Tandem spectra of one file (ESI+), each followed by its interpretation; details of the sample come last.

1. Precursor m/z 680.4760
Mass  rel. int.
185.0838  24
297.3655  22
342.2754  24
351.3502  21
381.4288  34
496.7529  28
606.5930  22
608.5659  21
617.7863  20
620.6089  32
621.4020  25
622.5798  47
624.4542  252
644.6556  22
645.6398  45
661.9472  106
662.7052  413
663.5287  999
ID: Best ion formula, uncertain: C42H67NO4P+. This ion alone may not settle the call. Much of the strong signal is not assigned to this ion. RT = 3528 s

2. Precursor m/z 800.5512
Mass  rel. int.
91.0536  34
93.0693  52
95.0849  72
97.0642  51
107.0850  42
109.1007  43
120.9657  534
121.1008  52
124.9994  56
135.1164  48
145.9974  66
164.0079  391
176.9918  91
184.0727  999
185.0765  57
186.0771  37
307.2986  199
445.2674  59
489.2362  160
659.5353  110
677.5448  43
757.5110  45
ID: Best ion formula, uncertain: C45H80NNaO7P+. Class: Glycerophospholipids. Confidence 0.74. RT = 3514 s.
Fragment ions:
- 93.0693 C7H9+
- 95.0849 C7H11+
- 97.0642 C6H9O+
- 107.0850 C8H11+
- 109.1007 C8H13+
- 121.1008 C9H13+
- 135.1164 C10H15+
- 145.9974 C2H6NNaO3P+
- 164.0079 C2H8NNaO4P+
- 176.9918 C3H7NaO5P+
- 307.2986 C21H39O+
- 445.2674 C21H43NaO6P+
- 489.2362 C25H39NaO6P+
- 757.5110 C43H75NaO7P+ (C2H5N lost)

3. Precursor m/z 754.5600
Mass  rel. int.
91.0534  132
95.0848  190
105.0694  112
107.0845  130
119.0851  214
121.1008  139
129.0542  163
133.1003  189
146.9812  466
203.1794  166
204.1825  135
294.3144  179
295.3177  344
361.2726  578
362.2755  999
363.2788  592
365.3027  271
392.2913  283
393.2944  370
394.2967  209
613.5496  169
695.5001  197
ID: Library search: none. Formula: undetermined. Low-mass fragments fit 133.1003 C10H13+, 129.0542 C6H9O3+, 121.1008 C9H13+, 119.0851 C9H11+, 107.0845 C8H11+, 105.0694 C8H9+, 95.0848 C7H11+, 91.0534 C7H7+. RT = 3515 s

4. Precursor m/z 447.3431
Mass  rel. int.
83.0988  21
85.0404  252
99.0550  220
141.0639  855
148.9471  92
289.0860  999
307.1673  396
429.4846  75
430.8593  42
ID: Best ion formula, uncertain: C28H47O4+. A better scan would help confirm this. Much of the strong signal is not assigned to this ion. RT = 3509 s

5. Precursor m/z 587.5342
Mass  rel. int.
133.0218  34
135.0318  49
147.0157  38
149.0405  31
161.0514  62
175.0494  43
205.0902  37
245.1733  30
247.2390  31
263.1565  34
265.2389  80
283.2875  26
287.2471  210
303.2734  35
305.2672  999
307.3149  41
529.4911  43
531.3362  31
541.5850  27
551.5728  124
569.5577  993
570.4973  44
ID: Best ion formula, uncertain: C39H71O3+. A better scan would help confirm this. Much of the strong signal is not assigned to this ion. RT = 3495 s

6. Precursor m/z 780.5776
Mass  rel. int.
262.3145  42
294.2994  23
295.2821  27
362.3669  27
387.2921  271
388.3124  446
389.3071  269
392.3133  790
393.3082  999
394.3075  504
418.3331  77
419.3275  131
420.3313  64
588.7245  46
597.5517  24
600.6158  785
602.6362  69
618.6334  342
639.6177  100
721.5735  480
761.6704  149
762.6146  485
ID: Best ion formula, uncertain: C45H81NO7P+. The selected precursor is its M+2 isotope peak. Confidence 0.61. RT = 3510 s

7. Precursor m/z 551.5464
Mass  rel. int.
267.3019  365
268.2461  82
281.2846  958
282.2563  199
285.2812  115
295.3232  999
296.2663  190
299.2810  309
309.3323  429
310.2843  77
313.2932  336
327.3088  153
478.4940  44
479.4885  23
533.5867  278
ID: Ion formula C35H71N2O2+; adduct and structure open. A better scan would help confirm this. RT = 3505 s

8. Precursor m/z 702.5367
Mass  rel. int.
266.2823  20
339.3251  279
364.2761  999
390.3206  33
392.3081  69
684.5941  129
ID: Ion formula C39H77NO7P+; adduct and structure open. Class: Glycerophospholipids. A better scan would help confirm this. Confidence 0.94. RT = 3517 s.
Fragment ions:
- 339.3251 C22H43O2+

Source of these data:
Organism: Homo sapiens
Instrument: LTQ Orbitrap Velos
Run details: material: Calu-3 2B4 cells; method: lipidomics, positive mode; time: 18 hours; treatment: icMERS-CoV infection
Project: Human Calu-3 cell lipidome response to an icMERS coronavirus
